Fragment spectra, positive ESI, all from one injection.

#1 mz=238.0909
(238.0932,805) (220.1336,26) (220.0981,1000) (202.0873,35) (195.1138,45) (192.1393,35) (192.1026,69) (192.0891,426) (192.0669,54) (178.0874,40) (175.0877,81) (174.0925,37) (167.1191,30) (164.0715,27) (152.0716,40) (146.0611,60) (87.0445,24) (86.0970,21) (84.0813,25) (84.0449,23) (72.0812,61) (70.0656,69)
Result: Best ion formula, uncertain: C11H13N2O4+. The selected precursor is its M+1 isotope peak. CE 30.

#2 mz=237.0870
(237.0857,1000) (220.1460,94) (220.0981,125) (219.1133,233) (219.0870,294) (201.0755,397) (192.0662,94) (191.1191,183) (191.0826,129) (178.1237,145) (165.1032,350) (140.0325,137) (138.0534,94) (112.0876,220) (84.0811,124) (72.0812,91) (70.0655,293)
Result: Best ion formula, uncertain: C11H13N2O4+. This scan alone may not settle the call. CE 30.

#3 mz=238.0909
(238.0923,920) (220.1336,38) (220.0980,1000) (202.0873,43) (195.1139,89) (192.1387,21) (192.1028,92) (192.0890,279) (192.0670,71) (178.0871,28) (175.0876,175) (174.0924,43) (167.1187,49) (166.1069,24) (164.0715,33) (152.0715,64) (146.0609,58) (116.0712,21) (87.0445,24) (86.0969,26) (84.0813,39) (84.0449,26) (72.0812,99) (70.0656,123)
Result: Best ion formula, uncertain: C11H13N2O4+. The selected precursor is its M+1 isotope peak. CE 30.

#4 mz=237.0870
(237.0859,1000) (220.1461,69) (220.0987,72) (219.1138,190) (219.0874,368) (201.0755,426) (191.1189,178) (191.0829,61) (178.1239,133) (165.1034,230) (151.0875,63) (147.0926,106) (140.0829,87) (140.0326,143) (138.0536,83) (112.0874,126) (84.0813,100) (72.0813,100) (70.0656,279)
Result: Best ion formula, uncertain: C11H13N2O4+. This scan alone may not settle the call. CE 30.

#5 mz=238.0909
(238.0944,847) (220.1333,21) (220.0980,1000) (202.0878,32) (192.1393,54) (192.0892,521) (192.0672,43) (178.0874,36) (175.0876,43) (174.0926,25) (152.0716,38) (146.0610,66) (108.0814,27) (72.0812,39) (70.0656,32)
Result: Best ion formula, uncertain: C11H13N2O4+. The selected precursor is its M+1 isotope peak. CE 30.

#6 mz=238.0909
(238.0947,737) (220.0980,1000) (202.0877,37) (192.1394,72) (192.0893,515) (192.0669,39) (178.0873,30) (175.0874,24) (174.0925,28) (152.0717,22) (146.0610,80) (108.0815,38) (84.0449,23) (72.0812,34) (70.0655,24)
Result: Best ion formula, uncertain: C11H13N2O4+. The selected precursor is its M+1 isotope peak. CE 30.

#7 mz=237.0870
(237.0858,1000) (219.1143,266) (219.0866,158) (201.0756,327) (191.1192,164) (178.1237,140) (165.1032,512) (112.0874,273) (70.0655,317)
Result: Best ion formula, uncertain: C11H13N2O4+. This scan alone may not settle the call. CE 30.

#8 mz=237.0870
(237.0861,1000) [precursor] (219.1143,212) (191.1190,205) (165.1035,796) [C9H13N2O+] (112.0875,211) (70.0655,321) [C4H8N+]
Result: C11H13N2O4+; most likely C11H12N2O4 as [M+H]+. No structure assigned. This scan alone may not settle the call. (p = 0.70). CE 30.

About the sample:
Acquired on: Thermo Orbitrap Exploris 480
Study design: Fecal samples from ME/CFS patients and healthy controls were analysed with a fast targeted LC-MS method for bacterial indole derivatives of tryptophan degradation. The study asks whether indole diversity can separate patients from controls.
Run details: extract: 50% methanol, C18 solid phase extraction; material: feces; clinical group: healthy control; sample source: Fecal sample; condition: Control
Study: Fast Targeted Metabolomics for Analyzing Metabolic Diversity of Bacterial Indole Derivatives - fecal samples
